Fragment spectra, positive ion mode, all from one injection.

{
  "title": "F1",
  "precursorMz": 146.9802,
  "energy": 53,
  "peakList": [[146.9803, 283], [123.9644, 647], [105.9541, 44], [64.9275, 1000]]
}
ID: Reads as inorganic or metal-containing ion. tR 1738 s.

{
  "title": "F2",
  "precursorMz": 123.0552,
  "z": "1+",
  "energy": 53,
  "peakList": [[123.0554, 1000, "C6H7N2O+ (precursor)"], [113.0598, 91], [96.0447, 144, "C5H6NO+ loss of HCN"], [95.0606, 141, "C5H7N2+ loss of CO"], [87.1133, 96], [80.0495, 279, "C5H6N+ loss of HNCO"], [64.8929, 79], [60.0788, 87], [55.9401, 76]]
}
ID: [M+H]+ of C6H6N2O, probably Nicotinamide, NC(=O)c1cccnc1. Likely class: Pyridines and derivatives. A better scan would help confirm this. tR 1738 s.
Ranked candidates for C6H6N2O [M+H]+: Nicotinamide, NC(=O)c1cccnc1 0.83; Isonicotinamide, NC(=O)c1ccncc1 0.03; other 0.14

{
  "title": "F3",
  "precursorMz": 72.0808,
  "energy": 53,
  "peakList": [[72.0809, 1000, "C4H10N+ (precursor)"], [70.0653, 53], [60.8494, 36], [59.7966, 35], [57.0577, 278], [56.0498, 83, "C3H6N+ loss of CH4"], [51.9016, 30]]
}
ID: The ion is C4H10N+. tR 1739 s.

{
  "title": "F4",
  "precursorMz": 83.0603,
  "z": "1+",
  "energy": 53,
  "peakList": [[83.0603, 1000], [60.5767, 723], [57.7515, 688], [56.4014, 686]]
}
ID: The ion is C4H7N2+. A better scan would help confirm this. Some main peaks are unassigned, so the spectrum may be mixed. tR 1741 s.

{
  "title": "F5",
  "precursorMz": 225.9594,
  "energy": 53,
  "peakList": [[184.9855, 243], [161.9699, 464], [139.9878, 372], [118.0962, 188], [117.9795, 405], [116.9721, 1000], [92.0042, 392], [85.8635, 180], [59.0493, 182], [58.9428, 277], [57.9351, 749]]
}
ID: Reads as inorganic or metal-containing ion. tR 1742 s.

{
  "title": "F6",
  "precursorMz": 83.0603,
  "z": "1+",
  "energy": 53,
  "peakList": [[59.5704, 395], [56.0498, 1000, "C3H6N+ loss of HCN"], [53.0025, 580]]
}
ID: Ion C4H7N2+, likely [M+H]+ of C4H6N2; structure open. tR 1744 s.
Ranked candidates for C4H6N2 [M+H]+: Fomepizole, Cc1cn[nH]c1 0.14; 1-Methylimidazole, Cn1ccnc1 0.06; 4-methylimidazole, Cc1cnc[nH]1 0.05; other 0.75

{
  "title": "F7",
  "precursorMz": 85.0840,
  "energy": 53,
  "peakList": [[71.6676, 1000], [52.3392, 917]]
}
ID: Ion formula probably C5H10N+. What was isolated is the M+1 isotope of that ion. The spectrum may be mixed. tR 1745 s.

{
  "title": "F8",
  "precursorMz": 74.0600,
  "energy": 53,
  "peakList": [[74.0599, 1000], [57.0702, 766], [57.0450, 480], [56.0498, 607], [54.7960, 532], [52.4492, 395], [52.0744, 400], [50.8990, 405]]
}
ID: Ion C3H8NO+, likely [M+H]+ of C3H7NO; structure open. The spectrum may be mixed. tR 1745 s.

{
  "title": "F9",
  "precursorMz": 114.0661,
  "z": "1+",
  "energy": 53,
  "peakList": [[114.0663, 1000, "C4H8N3O+ (precursor)"], [104.0819, 38], [86.0712, 56, "C3H8N3+ loss of CO"], [75.9694, 7], [72.0445, 21, "C3H6NO+ loss of CH2N2"], [60.0447, 8, "C2H6NO+ loss of C2H2N2"]]
}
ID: Ion C4H8N3O+, likely [M+H]+ of C4H7N3O; structure open. tR 1747 s.
Ranked candidates for C4H7N3O [M+H]+: Creatinine, Cn1cc(O)nc1N 0.31; other 0.69

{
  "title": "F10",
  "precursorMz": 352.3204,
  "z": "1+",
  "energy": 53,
  "peakList": [[352.3220, 1000, "C22H42NO2+ (precursor)"], [283.2606, 96], [156.0506, 100], [90.0915, 144, "C4H12NO+"], [81.0697, 107, "C6H9+"], [72.0809, 803, "C4H10N+"], [70.0653, 95, "C4H8N+"], [67.0544, 324, "C5H7+"], [55.0546, 95, "C4H7+"]]
}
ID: Tentatively 2-(dimethylamino)ethyl (9Z,12Z)-octadeca-9,12-dienoate, CCCCCC=CCC=CCCCCCCCC(=O)OCCN(C)C or a related isomer (C22H41NO2, [M+H]+). Likely class: Fatty Acyls. tR 1748 s.
Ranked candidates for C22H41NO2 [M+H]+: 2-(dimethylamino)ethyl (9Z,12Z)-octadeca-9,12-dienoate, CCCCCC=CCC=CCCCCCCCC(=O)OCCN(C)C 0.54; N-(1-hydroxybutan-2-yl)octadeca-9,12-dienamide, CCCCCC=CCC=CCCCCCCCC(=O)NC(CC)CO 0.05; other 0.41

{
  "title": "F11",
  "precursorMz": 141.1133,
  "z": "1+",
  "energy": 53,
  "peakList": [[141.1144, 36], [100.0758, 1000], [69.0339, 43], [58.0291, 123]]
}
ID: Ion formula probably C6H13N4+. A better scan would help confirm this. tR 1748 s.

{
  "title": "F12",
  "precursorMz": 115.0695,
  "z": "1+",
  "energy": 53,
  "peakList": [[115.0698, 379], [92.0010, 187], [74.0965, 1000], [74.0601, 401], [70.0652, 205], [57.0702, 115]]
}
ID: Ion formula probably C4H8N3O+. What was isolated is the M+1 isotope of that ion. tR 1748 s.

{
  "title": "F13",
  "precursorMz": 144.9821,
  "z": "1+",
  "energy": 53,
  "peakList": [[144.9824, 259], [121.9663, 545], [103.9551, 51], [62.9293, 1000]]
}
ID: Reads as inorganic or metal-containing ion. tR 1751 s.

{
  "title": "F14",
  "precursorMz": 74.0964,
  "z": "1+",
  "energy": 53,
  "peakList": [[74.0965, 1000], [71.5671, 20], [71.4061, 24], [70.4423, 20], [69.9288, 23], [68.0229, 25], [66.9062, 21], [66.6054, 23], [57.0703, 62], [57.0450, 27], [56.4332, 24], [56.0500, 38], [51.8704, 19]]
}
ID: The ion is C4H12N+. tR 1751 s.

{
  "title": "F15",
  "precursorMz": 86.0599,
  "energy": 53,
  "peakList": [[86.0601, 1000, "C4H8NO+ (precursor)"], [72.7502, 47], [58.0656, 255, "C3H8N+ loss of CO"], [51.5874, 46]]
}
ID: Ion C4H8NO+, likely [M+H]+ of C4H7NO; structure open. A better scan would help confirm this. tR 1751 s.

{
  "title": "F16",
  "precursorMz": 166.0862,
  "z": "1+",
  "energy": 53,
  "peakList": [[128.3013, 89], [120.0807, 1000, "C8H10N+ phenylalanine immonium"], [103.0544, 302, "C8H7+ loss of CH5NO2"], [95.0494, 99, "C6H7O+ loss of C3H5NO"], [79.5379, 93], [77.4598, 94]]
}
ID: C9H11NO2, seen as [M+H]+; assigned to Phenylalanine, NC(Cc1ccccc1)C(=O)O. Likely class: Carboxylic acids and derivatives. tR 1751 s.
Ranked candidates for C9H11NO2 [M+H]+: Phenylalanine, NC(Cc1ccccc1)C(=O)O 0.95; other 0.05

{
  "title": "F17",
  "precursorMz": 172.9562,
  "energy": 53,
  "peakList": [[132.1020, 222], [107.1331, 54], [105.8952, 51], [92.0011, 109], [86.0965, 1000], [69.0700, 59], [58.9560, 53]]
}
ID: Unknown. tR 1752 s.

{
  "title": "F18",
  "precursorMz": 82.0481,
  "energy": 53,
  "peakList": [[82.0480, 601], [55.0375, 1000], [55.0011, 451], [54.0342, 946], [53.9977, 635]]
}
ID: The ion is C4H5N2+. What was isolated is the M+1 isotope of that ion. tR 1754 s.

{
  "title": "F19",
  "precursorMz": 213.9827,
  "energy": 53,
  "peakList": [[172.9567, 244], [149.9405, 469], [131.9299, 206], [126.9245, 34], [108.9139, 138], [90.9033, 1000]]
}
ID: Reads as inorganic or metal-containing ion. tR 1754 s.

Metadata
Mass spectrometer: Thermo Q Exactive Orbitrap
Study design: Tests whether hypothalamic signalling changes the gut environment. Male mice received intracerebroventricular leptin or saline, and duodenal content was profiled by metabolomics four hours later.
Run type: pooled QC
This injection: treatment group: Quality Control; chromatography: HILIC; Merck SeQuant ZIC-HILIC (150 x 2.1 mm, 5 µm); material: Duodenum; sample source: Quality Control
Data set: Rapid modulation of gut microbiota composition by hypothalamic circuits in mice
